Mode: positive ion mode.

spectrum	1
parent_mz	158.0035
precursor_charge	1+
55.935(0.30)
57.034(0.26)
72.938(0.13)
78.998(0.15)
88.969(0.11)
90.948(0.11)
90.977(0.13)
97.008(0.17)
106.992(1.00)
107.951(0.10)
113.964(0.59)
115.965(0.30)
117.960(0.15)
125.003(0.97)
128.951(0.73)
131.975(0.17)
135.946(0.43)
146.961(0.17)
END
Reads as inorganic or metal-containing ion. It comes off at 4.1 min.

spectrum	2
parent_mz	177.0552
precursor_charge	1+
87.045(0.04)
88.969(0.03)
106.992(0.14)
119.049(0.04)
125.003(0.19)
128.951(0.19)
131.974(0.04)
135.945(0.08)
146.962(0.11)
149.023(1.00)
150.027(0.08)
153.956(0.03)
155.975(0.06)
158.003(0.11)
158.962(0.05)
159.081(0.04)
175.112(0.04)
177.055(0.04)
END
Best ion formula, uncertain: C10H9O3+. May be an in-source fragment. It comes off at 4.0 min.
Peaks: 177.055: C10H9O3+ precursor; 149.023: C8H5O3+ loss of C2H4

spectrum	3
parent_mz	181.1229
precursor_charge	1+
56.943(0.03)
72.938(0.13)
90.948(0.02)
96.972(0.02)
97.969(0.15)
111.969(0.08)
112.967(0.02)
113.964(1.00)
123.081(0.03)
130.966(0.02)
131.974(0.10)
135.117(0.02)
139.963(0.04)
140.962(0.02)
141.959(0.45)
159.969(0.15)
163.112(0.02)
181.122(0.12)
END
Best ion formula, uncertain: C11H17O2+. The call may need more than this one scan. Much of the strong signal is not assigned to this ion. It comes off at 4.0 min.

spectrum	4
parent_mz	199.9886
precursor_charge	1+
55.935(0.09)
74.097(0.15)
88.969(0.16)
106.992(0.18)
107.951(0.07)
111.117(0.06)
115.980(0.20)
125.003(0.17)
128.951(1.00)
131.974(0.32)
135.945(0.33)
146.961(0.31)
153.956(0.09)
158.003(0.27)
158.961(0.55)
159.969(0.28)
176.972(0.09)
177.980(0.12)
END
Reads as inorganic or metal-containing ion. It comes off at 4.0 min.

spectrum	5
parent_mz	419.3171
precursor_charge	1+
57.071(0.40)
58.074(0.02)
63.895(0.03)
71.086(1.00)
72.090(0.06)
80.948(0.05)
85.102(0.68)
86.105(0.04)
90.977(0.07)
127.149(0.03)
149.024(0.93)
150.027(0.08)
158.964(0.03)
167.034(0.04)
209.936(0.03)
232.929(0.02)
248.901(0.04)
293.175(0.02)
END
Likely formula C26H42O4 ([M+H]+, ion C26H43O4+). It comes off at 4.1 min.
Peaks: 167.034: C8H7O4+; 149.024: C8H5O3+; 85.102: C6H13+; 71.086: C5H11+; 57.071: C4H9+
Ranked candidates for C26H42O4 [M+H]+: Diisononyl phthalate, CC(C)CCCCCCOC(=O)c1ccccc1C(=O)OCCCCCCC(C)C 30%; Bis(3,5,5-trimethylhexyl) phthalate, CC(CCOC(=O)c1ccccc1C(=O)OCCC(C)CC(C)(C)C)CC(C)(C)C 5%; bis(2,4-dimethylheptyl) benzene-1,2-dicarboxylate, CCCC(C)CC(C)COC(=O)c1ccccc1C(=O)OCC(C)CC(C)CCC 3%; not listed 62%

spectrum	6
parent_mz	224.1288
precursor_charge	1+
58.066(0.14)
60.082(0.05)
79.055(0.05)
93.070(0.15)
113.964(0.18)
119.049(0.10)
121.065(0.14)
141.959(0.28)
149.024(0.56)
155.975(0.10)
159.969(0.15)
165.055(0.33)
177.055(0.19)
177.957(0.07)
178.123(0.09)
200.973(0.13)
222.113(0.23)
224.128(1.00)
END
Best ion formula, uncertain: C12H18NO3+. This ion alone may not settle the call. It comes off at 4.0 min.

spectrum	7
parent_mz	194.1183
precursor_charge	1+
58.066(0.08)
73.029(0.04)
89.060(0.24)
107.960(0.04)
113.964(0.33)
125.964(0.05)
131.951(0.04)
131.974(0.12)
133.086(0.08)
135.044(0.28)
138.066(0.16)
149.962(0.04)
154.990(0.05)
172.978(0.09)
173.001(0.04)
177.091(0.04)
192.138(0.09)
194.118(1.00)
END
Best ion formula, uncertain: C11H16NO2+. It comes off at 4.0 min.

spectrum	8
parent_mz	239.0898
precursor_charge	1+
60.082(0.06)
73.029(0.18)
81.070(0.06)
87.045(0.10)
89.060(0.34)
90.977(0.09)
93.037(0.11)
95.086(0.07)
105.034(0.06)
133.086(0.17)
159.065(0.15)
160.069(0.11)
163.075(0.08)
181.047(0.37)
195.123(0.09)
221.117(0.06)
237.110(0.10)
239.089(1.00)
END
Best ion formula, uncertain: C10H16NaO5+. It comes off at 4.0 min.
Peaks: 239.089: C10H16NaO5+ precursor; 181.047: C7H10NaO4+ loss of C3H6O; 163.075: C10H11O2+ loss of H5NaO3; 159.065: C7H11O4+ loss of C3H5NaO; 133.086: C6H13O3+; 105.034: C7H5O+; 95.086: C7H11+; 89.060: C4H9O2+; 87.045: C4H7O2+; 81.070: C6H9+; 73.029: C3H5O2+

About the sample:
Acquired on: Q Exactive HF-X
Study design: Interlaboratory comparison of LC-MS analysis of marine dissolved organic matter and algal extracts. Runs are replicate injections of DOM samples and blanks from one lab in positive mode.
Sample: run type: blank; method: positive mode, MS2, Q Exactive HF-X
Data set: DOM Interlab-LCMS 2021 - lab 18
Repository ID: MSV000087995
